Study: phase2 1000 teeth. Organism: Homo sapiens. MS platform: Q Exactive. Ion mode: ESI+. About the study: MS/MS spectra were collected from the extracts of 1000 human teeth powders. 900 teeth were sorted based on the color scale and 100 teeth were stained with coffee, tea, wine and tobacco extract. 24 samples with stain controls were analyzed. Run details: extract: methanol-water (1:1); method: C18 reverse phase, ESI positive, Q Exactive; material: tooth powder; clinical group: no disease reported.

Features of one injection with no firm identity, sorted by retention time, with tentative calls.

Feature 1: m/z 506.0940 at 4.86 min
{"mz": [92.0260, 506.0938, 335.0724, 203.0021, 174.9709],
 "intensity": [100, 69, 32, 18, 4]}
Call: Tentative formulas, best first: C17H27NNaO11P2+ 0.29. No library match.

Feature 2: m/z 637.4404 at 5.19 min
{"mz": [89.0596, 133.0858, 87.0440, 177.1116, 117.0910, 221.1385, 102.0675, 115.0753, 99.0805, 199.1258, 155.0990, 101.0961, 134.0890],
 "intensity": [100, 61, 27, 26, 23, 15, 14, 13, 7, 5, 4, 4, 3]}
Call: By mass alone: 133.0858 C6H13O3+, 117.0910 C6H13O2+, 115.0753 C6H11O2+, 99.0805 C6H11O+, 89.0596 C4H9O2+, 87.0440 C4H7O2+. Commonly read as 133.0858 (polyethylene glycol unit), 89.0596 (polyethylene glycol unit), though other structures fit. Tentative formulas, best first: C35H61N2O8+ 0.34. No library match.

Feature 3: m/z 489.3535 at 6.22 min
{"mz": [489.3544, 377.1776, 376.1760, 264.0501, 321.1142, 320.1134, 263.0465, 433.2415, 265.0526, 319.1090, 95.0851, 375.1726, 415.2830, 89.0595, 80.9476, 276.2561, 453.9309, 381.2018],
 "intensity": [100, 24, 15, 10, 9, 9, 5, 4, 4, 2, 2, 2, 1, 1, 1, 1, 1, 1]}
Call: By mass alone: 95.0851 C7H11+, 89.0595 C4H9O2+. Formula: undetermined. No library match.

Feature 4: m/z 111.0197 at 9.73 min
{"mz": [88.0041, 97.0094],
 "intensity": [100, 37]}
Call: Best ion formula, uncertain: C2H8O3P+. A better scan would help confirm this. Some main peaks are unassigned, so the spectrum may be mixed.
